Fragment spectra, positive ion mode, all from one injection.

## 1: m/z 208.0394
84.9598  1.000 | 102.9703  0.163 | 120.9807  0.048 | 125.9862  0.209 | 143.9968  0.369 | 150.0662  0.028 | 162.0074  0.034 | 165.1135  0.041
Probably not a sample metabolite as such: calcium adduct ion, CaC7H10N3O2+. tR 150 s.

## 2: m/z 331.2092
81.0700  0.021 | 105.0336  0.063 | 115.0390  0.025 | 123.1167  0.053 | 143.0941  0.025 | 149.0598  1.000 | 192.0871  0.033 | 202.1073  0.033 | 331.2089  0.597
The ion is C15H32NaO6+. This ion alone may not settle the call. tR 144 s.

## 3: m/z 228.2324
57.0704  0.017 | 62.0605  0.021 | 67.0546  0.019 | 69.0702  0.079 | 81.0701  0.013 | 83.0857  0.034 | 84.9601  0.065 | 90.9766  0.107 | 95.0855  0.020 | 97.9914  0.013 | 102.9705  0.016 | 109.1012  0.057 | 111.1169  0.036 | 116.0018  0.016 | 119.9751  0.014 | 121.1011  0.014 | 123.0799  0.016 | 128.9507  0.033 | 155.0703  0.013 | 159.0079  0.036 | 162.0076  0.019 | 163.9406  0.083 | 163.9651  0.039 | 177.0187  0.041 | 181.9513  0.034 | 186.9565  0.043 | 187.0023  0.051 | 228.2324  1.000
The ion is C14H30NO+. A better scan would help confirm this. tR 141 s.

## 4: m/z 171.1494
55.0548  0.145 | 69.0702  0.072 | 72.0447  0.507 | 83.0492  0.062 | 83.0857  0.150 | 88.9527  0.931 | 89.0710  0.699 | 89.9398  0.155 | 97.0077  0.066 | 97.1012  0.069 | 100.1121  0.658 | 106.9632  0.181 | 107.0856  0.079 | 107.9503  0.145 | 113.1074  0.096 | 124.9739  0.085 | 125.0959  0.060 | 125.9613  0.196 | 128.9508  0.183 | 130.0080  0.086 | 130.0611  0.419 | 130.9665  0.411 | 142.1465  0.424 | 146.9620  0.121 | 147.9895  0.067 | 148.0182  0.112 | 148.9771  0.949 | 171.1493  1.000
C9H19N2O+; most likely C9H18N2O as [M+H]+. No structure assigned. Much of the strong signal is not assigned to this ion. tR 151 s.

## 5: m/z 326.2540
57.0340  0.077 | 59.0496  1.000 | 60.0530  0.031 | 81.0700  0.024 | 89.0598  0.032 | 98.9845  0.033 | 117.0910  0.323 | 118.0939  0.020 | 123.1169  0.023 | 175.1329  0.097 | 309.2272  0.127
Likely PPG (5), CC(O)COC(C)COC(C)COC(C)COC(C)CO (C15H32O6, [M+NH4]+). Class: Organooxygen compounds. tR 144 s.
Annotated peaks: 57.0340 C3H5O+ | 59.0496 C3H7O+ | 117.0910 C6H13O2+ | 175.1329 C9H19O3+ | 309.2272 C15H33O6+ loss of NH3
Possible structures for C15H32O6 [M+NH4]+ (probability): PPG (5), CC(O)COC(C)COC(C)COC(C)COC(C)CO, p=70% | OCCCOCCCOCCCOCCCOCCCO, p=9% | CC(O)COCC(C)OC(C)COCC(C)OC(C)CO, p=3% | none of these, p=18%

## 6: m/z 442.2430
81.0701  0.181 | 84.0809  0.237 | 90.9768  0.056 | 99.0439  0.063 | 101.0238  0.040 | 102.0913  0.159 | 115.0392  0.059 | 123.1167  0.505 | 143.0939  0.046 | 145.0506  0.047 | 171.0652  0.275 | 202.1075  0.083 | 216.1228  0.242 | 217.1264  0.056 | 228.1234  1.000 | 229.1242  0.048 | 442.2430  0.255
Tentative formulas, best first: C22H36NO8+ (85% of fragment height). If C22H36NO8+: main product ions: 228.1234 C11H18NO4+, 216.1228 C10H18NO4+, 202.1075 C9H16NO4+, 171.0652 C8H11O4+, 145.0506 C6H9O4+, 123.1167 C9H15+, 115.0392 C5H7O3+, 99.0439 C5H7O2+, 81.0701 C6H9+. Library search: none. tR 147 s.

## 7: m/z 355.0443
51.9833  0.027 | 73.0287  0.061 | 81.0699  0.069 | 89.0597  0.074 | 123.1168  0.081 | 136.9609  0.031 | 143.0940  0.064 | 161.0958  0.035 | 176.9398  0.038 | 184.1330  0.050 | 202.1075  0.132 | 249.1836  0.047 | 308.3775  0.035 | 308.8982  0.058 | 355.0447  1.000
Small ions: 123.1168 C9H15+, 89.0597 C4H9O2+, 81.0699 C6H9+, 73.0287 C3H5O2+. Formula: undetermined. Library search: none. tR 155 s.

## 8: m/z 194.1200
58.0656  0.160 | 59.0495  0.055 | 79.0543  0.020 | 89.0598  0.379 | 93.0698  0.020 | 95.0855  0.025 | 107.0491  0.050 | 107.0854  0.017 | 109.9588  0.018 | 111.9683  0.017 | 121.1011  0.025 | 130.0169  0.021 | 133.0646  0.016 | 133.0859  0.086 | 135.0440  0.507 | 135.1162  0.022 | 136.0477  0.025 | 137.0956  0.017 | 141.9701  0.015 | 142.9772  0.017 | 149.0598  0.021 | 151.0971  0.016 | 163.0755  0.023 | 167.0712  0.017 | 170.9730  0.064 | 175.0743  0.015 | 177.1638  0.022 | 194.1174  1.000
C11H16NO2+; most likely C11H15NO2 as [M+H]+. No structure assigned. tR 144 s.
Annotated peaks: 58.0656 C3H8N+ | 59.0495 C3H7O+ | 95.0855 C7H11+ loss of C4H5NO2 | 107.0491 C7H7O+ loss of C4H9NO | 121.1011 C9H13+ loss of C2H3NO2 | 135.0440 C8H7O2+ loss of C3H9N | 135.1162 C10H15+ loss of CHNO2 | 149.0598 C9H9O2+ loss of C2H7N | 163.0755 C10H11O2+ loss of CH5N | 194.1174 C11H16NO2+ precursor

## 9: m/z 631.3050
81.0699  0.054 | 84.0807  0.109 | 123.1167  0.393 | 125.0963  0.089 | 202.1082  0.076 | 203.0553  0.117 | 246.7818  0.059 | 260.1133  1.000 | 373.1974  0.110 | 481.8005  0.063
Small ions: 125.0963 C8H13O+, 123.1167 C9H15+, 84.0807 C5H10N+, 81.0699 C6H9+. Tentative formulas, best first: C24H47N4O15+ (87% of fragment height). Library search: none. tR 156 s.

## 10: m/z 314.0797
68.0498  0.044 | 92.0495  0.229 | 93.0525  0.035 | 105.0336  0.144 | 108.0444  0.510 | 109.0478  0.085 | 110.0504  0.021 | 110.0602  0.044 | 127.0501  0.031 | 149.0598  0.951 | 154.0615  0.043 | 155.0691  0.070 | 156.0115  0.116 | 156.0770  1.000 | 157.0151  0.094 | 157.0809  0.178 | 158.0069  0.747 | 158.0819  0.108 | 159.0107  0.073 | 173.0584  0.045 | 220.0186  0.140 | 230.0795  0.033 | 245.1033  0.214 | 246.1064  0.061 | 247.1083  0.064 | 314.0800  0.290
Small ions: 158.0819 C7H12NO3+, 108.0444 C6H6NO+, 92.0495 C6H6N+. Formula: undetermined. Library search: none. tR 154 s.

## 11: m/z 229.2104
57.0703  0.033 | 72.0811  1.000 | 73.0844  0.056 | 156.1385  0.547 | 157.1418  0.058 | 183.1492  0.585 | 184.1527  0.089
Tentative composition C12H26N3O+. What was isolated is the M+1 isotope of that ion. tR 148 s.

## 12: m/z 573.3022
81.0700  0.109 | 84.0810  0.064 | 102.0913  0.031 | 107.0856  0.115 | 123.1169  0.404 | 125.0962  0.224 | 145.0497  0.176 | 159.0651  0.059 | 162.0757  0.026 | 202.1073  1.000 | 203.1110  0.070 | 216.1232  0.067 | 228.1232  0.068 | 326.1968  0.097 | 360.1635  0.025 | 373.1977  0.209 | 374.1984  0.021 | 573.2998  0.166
Small ions: 125.0962 C8H13O+, 123.1169 C9H15+, 107.0856 C8H11+, 84.0810 C5H10N+, 81.0700 C6H9+. Tentative formulas, best first: C27H45N2O11+ (89% of fragment height). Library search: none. tR 152 s.

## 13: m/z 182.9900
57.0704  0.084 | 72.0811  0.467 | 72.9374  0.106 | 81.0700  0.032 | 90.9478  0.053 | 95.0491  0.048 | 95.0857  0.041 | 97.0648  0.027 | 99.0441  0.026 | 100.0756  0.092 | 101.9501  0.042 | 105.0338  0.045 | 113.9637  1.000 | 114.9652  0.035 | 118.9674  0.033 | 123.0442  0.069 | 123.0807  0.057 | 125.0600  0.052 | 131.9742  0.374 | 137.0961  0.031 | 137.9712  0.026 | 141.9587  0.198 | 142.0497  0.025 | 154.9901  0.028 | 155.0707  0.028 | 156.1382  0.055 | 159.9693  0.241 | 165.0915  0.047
Reads as inorganic or metal-containing ion. A better scan would help confirm this. tR 156 s.

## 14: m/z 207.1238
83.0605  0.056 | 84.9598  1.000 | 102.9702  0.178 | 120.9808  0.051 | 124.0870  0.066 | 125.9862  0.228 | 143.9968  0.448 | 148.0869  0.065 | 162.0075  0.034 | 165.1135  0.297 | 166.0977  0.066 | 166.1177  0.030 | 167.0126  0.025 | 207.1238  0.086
Tentative composition C10H15N4O+. This spectrum alone may not be enough to confirm it. Much of the strong signal is not assigned to this ion. tR 142 s.

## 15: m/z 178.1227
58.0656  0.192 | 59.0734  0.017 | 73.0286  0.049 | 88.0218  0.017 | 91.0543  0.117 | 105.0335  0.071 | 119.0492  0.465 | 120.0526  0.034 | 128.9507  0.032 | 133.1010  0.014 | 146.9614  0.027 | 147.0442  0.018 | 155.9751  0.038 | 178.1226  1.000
C11H16NO+; most likely C11H16NO as [M]+. No structure assigned. tR 151 s.
Annotated peaks: 58.0656 C3H8N+ | 91.0543 C7H7+ loss of C4H9NO | 105.0335 C7H5O+ loss of C4H11N | 119.0492 C8H7O+ loss of C3H9N | 178.1226 C11H16NO+ precursor
Possible structures for C11H16NO [M]+ (probability): trimethyl(phenacyl)azanium, C[N+](C)(C)CC(=O)c1ccccc1, p=53% | none of these, p=47%

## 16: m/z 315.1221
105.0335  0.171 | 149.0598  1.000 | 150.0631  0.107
Likely Diethylene glycol dibenzoate, O=C(OCCOCCOC(=O)c1ccccc1)c1ccccc1 (C18H18O5, [M+H]+). tR 152 s.
Annotated peaks: 105.0335 C7H5O+ benzoyl | 149.0598 C9H9O2+ (*CCOC(=O)c1ccccc1)
Possible structures for C18H18O5 [M+H]+ (probability): Diethylene glycol dibenzoate, O=C(OCCOCCOC(=O)c1ccccc1)c1ccccc1, p=84% | none of these, p=16%

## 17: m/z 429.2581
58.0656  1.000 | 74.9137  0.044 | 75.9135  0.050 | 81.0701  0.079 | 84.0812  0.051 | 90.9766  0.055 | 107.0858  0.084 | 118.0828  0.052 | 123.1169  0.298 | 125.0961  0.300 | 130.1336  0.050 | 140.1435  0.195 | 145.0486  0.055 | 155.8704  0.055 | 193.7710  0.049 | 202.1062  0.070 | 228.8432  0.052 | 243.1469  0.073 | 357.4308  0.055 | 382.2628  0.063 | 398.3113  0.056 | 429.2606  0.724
C21H37N2O7+; most likely C21H36N2O7 as [M+H]+. No structure assigned. tR 149 s.
Annotated peaks: 58.0656 C3H8N+ | 81.0701 C6H9+ | 84.0812 C5H10N+ | 107.0858 C8H11+ | 123.1169 C9H15+ | 125.0961 C8H13O+ | 140.1435 C9H18N+ | 429.2606 C21H37N2O7+ precursor

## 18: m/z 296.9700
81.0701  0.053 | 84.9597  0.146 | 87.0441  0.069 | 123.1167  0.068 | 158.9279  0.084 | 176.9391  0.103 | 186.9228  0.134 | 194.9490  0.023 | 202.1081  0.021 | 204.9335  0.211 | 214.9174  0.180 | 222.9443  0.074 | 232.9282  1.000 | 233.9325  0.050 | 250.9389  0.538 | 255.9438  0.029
Reads as inorganic or metal-containing ion. tR 144 s.

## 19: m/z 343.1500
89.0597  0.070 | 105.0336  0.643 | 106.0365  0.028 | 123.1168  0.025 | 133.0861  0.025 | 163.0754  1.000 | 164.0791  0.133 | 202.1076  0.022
Tentative formulas, best first: C15H23N2O7+ (76% of fragment height). If right, neutral C15H22N2O7, [M+H]+. If C15H23N2O7+: main product ions: 163.0754 C10H11O2+, 105.0336 C7H5O+, 89.0597 C4H9O2+. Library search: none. tR 145 s.

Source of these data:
MS platform: Q Exactive
Run type: blank
Method: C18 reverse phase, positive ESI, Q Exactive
Tags: SEED, untargeted metabolomics, fecal
